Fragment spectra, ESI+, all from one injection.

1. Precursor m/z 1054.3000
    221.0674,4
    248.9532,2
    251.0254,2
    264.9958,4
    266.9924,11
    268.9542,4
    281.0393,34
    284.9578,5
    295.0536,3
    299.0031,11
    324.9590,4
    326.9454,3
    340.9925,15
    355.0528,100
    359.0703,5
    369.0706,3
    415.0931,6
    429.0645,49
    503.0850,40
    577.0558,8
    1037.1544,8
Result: Likely siloxane background ion. A better scan would help confirm this. (p = 0.93). Eluted at 25.1 min.

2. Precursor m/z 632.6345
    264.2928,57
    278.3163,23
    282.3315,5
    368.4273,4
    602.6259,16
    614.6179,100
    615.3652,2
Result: Tentative composition C42H82NO2+. Eluted at 25.2 min.

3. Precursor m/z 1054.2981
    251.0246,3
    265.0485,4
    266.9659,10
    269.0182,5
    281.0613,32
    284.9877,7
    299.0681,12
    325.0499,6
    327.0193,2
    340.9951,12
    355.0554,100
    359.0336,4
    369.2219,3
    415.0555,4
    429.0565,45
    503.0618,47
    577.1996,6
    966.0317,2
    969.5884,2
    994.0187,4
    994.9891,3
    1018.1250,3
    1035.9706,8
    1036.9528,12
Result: Likely siloxane background ion. A better scan would help confirm this. (p = 0.93). Eluted at 25.2 min.

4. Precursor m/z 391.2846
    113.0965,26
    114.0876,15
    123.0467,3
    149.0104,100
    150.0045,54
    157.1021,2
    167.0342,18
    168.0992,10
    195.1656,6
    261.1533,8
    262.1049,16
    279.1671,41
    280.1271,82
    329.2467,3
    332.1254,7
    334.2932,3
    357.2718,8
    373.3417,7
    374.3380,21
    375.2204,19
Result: Tentative composition C24H39O4+. Much of the strong signal is not assigned to this ion. Eluted at 25.3 min.

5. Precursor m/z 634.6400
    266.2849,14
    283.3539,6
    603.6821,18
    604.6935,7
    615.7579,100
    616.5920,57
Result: Ion formula C42H82NO2+; adduct and structure open. The selected precursor is its M+2 isotope peak. Eluted at 25.3 min.

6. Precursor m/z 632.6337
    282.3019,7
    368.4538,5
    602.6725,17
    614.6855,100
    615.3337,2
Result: Likely inorganic or metal-containing ion. (p = 0.80). Eluted at 25.3 min.

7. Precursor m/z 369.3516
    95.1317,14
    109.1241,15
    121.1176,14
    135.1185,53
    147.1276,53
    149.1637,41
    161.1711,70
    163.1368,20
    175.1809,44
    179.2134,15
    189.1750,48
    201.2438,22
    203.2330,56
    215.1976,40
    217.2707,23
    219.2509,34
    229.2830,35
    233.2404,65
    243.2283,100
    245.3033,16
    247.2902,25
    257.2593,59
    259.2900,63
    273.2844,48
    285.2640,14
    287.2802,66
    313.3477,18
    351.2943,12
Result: Tentative composition C27H45+. A better scan would help confirm this. Much of the strong signal is not assigned to this ion. Eluted at 25.3 min.

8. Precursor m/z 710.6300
    311.3068,3
    411.3925,59
    437.3618,100 <C27H49O4+>
    437.9924,2
    439.3818,15
    465.4342,17
    467.4487,4
    493.4531,7
    495.4693,4
    521.4806,7
    523.5164,10
    549.5229,20 <C36H69O3+>
    577.5370,87 <C41H69O+>
    692.7303,7
    693.6469,17
Result: Tentative composition C43H84NO6+. Eluted at 25.4 min.

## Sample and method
Mass spectrometer: LTQ Velos ETD
Sample metadata: method: LC-MS/MS lipidomics positive mode; run type: pooled QC
Dataset: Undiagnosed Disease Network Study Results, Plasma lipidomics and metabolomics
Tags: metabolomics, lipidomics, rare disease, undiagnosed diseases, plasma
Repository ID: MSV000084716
